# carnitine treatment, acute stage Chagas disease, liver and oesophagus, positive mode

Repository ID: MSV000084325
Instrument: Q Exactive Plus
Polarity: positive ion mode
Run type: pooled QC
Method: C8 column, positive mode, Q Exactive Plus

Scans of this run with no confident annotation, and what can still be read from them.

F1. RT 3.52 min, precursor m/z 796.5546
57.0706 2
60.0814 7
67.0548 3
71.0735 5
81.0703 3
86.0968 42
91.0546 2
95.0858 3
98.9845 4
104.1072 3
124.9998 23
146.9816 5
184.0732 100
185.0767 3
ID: Likely formula C44H78NO9P ([M+H]+, ion C44H79NO9P+). Likely class: Glycerophospholipids.
Peak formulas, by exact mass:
- 184.0732 C5H15NO4P+
- 124.9998 C2H6O4P+
- 86.0968 C5H12N+
- 60.0814 C3H10N+

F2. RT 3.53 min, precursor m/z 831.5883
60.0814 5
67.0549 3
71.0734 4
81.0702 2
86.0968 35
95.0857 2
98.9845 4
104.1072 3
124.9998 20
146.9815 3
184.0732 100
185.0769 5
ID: By mass alone: 86.0968 C5H12N+, 60.0814 C3H10N+. Formula: undetermined. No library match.

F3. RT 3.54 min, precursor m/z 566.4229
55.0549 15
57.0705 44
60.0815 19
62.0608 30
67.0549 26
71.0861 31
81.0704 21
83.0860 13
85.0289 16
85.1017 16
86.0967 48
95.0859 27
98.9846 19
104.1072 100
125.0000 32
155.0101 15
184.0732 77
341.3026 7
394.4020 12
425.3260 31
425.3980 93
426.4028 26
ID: By mass alone: 104.1072 C5H14NO+, 95.0859 C7H11+, 86.0967 C5H12N+, 85.1017 C6H13+, 85.0289 C4H5O2+, 83.0860 C6H11+, 81.0704 C6H9+, 71.0861 C5H11+, 67.0549 C5H7+, 62.0608 C2H8NO+, 60.0815 C3H10N+, 57.0705 C4H9+, 55.0549 C4H7+. Formula: undetermined. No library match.

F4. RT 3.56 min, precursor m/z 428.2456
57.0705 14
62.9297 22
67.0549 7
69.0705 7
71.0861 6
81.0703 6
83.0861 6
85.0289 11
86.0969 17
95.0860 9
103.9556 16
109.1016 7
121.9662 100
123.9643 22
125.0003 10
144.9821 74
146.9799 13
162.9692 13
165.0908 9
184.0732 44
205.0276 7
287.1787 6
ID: By mass alone: 109.1016 C8H13+, 95.0860 C7H11+, 86.0969 C5H12N+, 85.0289 C4H5O2+, 83.0861 C6H11+, 81.0703 C6H9+, 71.0861 C5H11+, 69.0705 C5H9+, 67.0549 C5H7+, 57.0705 C4H9+. Formula: undetermined. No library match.

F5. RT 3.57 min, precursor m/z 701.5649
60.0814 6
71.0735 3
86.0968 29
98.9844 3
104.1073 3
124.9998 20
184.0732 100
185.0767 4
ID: By mass alone: 86.0968 C5H12N+, 60.0814 C3H10N+. Formula: undetermined. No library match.

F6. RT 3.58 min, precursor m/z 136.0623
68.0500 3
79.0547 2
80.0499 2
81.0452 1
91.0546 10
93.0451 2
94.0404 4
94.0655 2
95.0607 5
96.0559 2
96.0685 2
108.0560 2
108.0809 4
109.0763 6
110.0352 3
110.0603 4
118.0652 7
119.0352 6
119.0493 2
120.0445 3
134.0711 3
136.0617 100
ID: Ion formula probably C5H6N5+.

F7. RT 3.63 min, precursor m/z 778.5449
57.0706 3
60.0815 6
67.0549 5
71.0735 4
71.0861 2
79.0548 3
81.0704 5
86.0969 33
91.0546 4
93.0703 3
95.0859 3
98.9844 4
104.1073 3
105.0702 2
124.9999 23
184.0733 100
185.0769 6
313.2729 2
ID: By mass alone: 86.0969 C5H12N+, 60.0815 C3H10N+. Formula: undetermined. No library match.

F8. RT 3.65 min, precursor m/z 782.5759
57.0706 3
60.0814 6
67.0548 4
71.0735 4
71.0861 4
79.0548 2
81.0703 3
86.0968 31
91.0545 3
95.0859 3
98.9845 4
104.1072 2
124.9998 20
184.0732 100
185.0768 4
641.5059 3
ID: By mass alone: 86.0968 C5H12N+, 60.0814 C3H10N+. Formula: undetermined. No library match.

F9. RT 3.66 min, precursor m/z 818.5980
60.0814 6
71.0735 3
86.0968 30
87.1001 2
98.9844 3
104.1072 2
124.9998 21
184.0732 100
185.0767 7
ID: By mass alone: 86.0968 C5H12N+, 60.0814 C3H10N+. Formula: undetermined. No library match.

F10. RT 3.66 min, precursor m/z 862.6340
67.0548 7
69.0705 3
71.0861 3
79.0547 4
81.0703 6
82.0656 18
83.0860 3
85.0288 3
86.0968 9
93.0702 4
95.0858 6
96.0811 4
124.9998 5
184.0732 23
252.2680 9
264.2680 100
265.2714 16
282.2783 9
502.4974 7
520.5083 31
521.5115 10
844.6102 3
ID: Likely formula C50H88NO8P ([M+H]+, ion C50H89NO8P+). A better scan would help confirm this.
Peak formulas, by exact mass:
- 520.5083 C34H66NO2+
- 502.4974 C34H64NO+
- 282.2783 C18H36NO+
- 264.2680 C18H34N+
- 252.2680 C17H34N+
- 184.0732 C5H15NO4P+
- 124.9998 C2H6O4P+
- 96.0811 C6H10N+
- 95.0858 C7H11+
- 93.0702 C7H9+
- 86.0968 C5H12N+
- 82.0656 C5H8N+
- 81.0703 C6H9+
- 79.0547 C6H7+
- 67.0548 C5H7+

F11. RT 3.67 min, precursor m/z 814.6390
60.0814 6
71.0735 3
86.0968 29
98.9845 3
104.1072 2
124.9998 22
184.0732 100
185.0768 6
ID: By mass alone: 86.0968 C5H12N+, 60.0814 C3H10N+. Formula: undetermined. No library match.

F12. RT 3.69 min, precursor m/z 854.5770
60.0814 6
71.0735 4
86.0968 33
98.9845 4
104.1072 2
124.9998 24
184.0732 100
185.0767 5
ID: By mass alone: 86.0968 C5H12N+, 60.0814 C3H10N+. Formula: undetermined. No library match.

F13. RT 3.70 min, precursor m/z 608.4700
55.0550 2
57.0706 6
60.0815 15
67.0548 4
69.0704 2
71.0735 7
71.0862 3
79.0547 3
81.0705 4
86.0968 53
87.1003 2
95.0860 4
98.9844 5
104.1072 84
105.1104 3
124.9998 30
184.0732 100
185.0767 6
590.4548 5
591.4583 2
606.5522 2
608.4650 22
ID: Probably LPC 24:0, C32H66NO7P, as [M+H]+.
Peak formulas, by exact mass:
- 608.4650 C32H67NO7P+ precursor
- 590.4548 C32H65NO6P+
- 184.0732 C5H15NO4P+
- 124.9998 C2H6O4P+
- 104.1072 C5H14NO+
- 98.9844 H4O4P+
- 86.0968 C5H12N+
- 81.0705 C6H9+
- 60.0815 C3H10N+
- 57.0706 C4H9+

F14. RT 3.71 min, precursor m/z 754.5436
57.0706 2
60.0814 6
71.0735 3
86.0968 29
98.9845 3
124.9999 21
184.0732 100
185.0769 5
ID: Tentatively the lipid PC 34:4 (C42H76NO8P, [M+H]+).
Peak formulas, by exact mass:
- 184.0732 C5H15NO4P+
- 124.9999 C2H6O4P+
- 86.0968 C5H12N+
- 60.0814 C3H10N+

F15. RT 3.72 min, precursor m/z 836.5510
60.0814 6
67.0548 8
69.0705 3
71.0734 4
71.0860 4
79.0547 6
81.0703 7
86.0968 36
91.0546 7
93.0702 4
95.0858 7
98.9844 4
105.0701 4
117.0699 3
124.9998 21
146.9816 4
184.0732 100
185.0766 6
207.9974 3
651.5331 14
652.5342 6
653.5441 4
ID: By mass alone: 95.0858 C7H11+, 91.0546 C7H7+, 86.0968 C5H12N+, 81.0703 C6H9+, 79.0547 C6H7+, 67.0548 C5H7+, 60.0814 C3H10N+. Formula: undetermined. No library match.

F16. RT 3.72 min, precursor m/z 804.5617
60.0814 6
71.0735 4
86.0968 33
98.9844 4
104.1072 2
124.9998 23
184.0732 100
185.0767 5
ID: By mass alone: 86.0968 C5H12N+, 60.0814 C3H10N+. Formula: undetermined. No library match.

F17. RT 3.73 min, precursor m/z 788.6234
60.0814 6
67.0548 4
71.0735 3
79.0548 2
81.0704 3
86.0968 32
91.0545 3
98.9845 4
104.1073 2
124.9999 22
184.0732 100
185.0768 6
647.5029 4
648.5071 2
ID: By mass alone: 86.0968 C5H12N+, 60.0814 C3H10N+. Formula: undetermined. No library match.

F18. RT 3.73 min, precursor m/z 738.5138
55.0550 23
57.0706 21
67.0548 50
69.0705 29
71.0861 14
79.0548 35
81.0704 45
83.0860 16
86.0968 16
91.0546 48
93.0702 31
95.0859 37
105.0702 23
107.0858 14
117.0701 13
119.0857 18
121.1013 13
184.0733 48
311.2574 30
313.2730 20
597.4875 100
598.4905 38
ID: Candidate ion formulas, none certain: C41H72NO10+, score 0.52. The first would be C41H71NO10 as [M+H]+. Assuming C41H72NO10+: fragments: 597.4875 C39H65O4+, 313.2730 C19H37O3+, 311.2574 C19H35O3+, 121.1013 C9H13+, 119.0857 C9H11+, 117.0701 C9H9+, 107.0858 C8H11+, 105.0702 C8H9+, 95.0859 C7H11+, 93.0702 C7H9+, 91.0546 C7H7+, 86.0968 C5H12N+, 83.0860 C6H11+, 81.0704 C6H9+, 79.0548 C6H7+, 71.0861 C5H11+, 69.0705 C5H9+, 67.0548 C5H7+, 57.0706 C4H9+, 55.0550 C4H7+. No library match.

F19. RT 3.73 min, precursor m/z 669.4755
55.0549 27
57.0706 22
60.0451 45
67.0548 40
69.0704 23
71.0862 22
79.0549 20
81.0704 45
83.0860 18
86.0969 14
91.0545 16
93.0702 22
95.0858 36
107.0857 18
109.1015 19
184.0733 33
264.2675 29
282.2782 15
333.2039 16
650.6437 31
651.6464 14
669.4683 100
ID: By mass alone: 109.1015 C8H13+, 107.0857 C8H11+, 95.0858 C7H11+, 93.0702 C7H9+, 91.0545 C7H7+, 86.0969 C5H12N+, 83.0860 C6H11+, 81.0704 C6H9+, 79.0549 C6H7+, 71.0862 C5H11+, 69.0704 C5H9+, 67.0548 C5H7+, 60.0451 C2H6NO+, 57.0706 C4H9+, 55.0549 C4H7+. Formula: undetermined. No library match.

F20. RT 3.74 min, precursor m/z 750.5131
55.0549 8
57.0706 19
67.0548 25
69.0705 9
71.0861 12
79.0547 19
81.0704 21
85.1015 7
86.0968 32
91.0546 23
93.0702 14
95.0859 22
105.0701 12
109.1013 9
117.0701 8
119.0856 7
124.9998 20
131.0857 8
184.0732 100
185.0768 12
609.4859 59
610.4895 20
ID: By mass alone: 131.0857 C10H11+, 119.0856 C9H11+, 117.0701 C9H9+, 109.1013 C8H13+, 105.0701 C8H9+, 95.0859 C7H11+, 93.0702 C7H9+, 91.0546 C7H7+, 86.0968 C5H12N+, 85.1015 C6H13+, 81.0704 C6H9+, 79.0547 C6H7+, 71.0861 C5H11+, 69.0705 C5H9+, 67.0548 C5H7+, 57.0706 C4H9+, 55.0549 C4H7+. Formula: undetermined. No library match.

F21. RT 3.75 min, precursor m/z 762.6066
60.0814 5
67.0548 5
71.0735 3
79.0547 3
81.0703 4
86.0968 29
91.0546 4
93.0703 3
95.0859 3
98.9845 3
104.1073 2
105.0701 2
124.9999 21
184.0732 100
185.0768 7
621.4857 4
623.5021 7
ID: By mass alone: 86.0968 C5H12N+, 60.0814 C3H10N+. Formula: undetermined. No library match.

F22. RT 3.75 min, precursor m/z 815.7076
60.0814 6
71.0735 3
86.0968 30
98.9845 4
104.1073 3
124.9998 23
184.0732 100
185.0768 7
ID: By mass alone: 86.0968 C5H12N+, 60.0814 C3H10N+. Formula: undetermined. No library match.
